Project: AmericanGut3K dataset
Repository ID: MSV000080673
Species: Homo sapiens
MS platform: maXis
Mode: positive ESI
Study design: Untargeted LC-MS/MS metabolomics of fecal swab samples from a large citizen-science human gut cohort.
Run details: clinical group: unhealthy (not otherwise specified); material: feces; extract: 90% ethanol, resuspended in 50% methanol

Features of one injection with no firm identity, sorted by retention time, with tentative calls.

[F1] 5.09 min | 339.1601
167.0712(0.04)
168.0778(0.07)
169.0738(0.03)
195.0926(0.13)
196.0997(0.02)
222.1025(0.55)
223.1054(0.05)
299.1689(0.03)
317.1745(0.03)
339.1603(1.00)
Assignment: Tentative composition C22H19N4+. This scan alone may not settle the call. Estimated probability 0.64.
Peak assignments: 339.1603: precursor | 222.1025: C14H12N3+
Possible structures for C22H18N4 [M+H]+ (probability): 2,5-bis(3-indolylmethyl)pyrazine, c1ccc2c(Cc3cnc(Cc4c[nH]c5ccccc45)cn3)c[nH]c2c1, p=0.20 | none of these, p=0.80

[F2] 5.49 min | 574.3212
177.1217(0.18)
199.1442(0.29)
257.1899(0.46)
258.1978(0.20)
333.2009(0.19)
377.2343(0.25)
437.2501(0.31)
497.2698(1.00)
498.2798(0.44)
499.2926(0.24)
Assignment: Tentative composition C28H48NO11+. This scan alone may not settle the call.

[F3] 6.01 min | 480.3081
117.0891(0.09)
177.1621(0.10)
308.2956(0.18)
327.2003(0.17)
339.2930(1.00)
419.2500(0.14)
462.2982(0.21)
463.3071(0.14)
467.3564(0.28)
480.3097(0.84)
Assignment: Composition C23H47NO7P+; not identified further. This scan alone may not settle the call.

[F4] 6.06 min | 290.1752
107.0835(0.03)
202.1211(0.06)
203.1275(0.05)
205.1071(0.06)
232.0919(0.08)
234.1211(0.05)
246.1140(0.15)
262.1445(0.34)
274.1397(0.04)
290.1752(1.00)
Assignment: Tentative composition C17H24NO3+.

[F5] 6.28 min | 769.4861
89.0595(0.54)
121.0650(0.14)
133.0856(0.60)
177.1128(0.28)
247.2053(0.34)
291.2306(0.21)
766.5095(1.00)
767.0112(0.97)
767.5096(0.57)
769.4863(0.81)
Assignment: Small ions: 121.0650 C8H9O+, 89.0595 C4H9O2+. Possible markers: 89.0595 (polyethylene glycol unit). No confident formula. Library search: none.

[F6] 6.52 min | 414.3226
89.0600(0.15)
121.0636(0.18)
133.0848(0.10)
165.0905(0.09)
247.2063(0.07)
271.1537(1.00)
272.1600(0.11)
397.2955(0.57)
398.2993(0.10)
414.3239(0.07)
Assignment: [M+NH4]+ of C23H40O5; a weak lead is CCCCCCC(C)(C)c1ccc(OCCOCCOCCOCCO)cc1 or something close to it. Estimated probability 0.50.
Peak assignments: 414.3239: precursor | 397.2955: C23H41O5+ (loss of NH3) | 271.1537: C14H23O5+ | 165.0905: C10H13O2+ | 121.0636: C8H9O+
Possible structures for C23H40O5 [M+NH4]+ (probability): CCCCCCC(C)(C)c1ccc(OCCOCCOCCOCCO)cc1, p=0.41 | none of these, p=0.59

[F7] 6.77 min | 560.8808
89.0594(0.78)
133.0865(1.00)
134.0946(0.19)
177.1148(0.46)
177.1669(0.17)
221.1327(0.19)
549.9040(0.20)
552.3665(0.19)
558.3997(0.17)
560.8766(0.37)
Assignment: Small ions: 89.0594 C4H9O2+. Possible markers: 89.0594 (polyethylene glycol unit). No confident formula. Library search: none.

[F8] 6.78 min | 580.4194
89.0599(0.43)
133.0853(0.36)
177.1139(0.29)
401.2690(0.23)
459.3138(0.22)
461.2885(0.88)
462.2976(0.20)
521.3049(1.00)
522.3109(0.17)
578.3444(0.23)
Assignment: Tentative composition C33H58NO7+. Much of the strong signal is not assigned to this ion.

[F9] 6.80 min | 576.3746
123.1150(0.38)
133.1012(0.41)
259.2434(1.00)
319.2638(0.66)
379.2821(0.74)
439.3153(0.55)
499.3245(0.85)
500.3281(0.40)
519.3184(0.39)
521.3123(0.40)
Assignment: No confident formula. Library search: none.

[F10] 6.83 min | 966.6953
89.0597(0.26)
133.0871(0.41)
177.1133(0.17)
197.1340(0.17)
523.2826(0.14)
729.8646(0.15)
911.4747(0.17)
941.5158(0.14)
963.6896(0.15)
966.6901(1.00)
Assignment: Composition C47H100NO18+; not identified further. This scan alone may not settle the call.

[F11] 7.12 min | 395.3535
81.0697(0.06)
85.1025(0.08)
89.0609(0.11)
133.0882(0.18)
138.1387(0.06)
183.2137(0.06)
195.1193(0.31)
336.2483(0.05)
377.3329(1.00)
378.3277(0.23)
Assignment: Precursor loses NH3 to 378.3277. Small ions: 81.0697 C6H9+. No confident formula. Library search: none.

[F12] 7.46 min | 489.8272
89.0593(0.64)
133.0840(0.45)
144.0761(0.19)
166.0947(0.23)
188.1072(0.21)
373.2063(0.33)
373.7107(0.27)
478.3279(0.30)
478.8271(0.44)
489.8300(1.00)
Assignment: Small ions: 144.0761 C5H10N3O2+, 89.0593 C4H9O2+. Possible markers: 89.0593 (polyethylene glycol unit). No confident formula. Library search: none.

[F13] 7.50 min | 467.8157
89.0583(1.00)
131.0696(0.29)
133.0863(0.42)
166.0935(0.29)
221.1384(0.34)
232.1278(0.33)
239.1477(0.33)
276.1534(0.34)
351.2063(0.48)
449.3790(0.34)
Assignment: No confident formula. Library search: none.

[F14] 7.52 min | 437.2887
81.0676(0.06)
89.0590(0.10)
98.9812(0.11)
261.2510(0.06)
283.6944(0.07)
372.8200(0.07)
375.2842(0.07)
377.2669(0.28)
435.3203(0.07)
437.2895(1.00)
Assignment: Tentative composition C23H42NaO6+. This scan alone may not settle the call.

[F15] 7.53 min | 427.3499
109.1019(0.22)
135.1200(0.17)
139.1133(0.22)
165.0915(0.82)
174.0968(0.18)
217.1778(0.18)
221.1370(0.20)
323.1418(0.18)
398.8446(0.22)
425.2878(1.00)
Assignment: Small ions: 165.0915 C10H13O2+, 109.1019 C8H13+. No confident formula. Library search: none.

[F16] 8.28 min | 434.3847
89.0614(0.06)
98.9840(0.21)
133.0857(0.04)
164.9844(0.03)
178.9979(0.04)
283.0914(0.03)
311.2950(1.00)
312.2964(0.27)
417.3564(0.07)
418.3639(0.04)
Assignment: Composition C24H52NO5+; not identified further. Much of the strong signal is not assigned to this ion.

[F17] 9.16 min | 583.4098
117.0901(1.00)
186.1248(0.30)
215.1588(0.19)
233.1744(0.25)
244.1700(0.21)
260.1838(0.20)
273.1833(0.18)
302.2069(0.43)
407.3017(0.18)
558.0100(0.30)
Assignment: Tentative formulas, best first: C35H55N2O5+ (64% of fragment height). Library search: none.

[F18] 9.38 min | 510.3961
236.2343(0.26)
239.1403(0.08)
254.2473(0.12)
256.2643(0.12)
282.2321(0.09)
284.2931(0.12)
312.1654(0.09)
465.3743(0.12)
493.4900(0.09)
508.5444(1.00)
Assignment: Precursor loses CH3NO to 465.3743. No confident formula. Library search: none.

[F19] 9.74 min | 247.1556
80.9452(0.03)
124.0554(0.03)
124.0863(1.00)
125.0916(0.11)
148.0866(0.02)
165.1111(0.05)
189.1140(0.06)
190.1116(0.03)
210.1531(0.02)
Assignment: Small ions: 124.0863 C6H10N3+. Tentative formulas, best first: C13H19N4O+ (53% of fragment height). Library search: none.
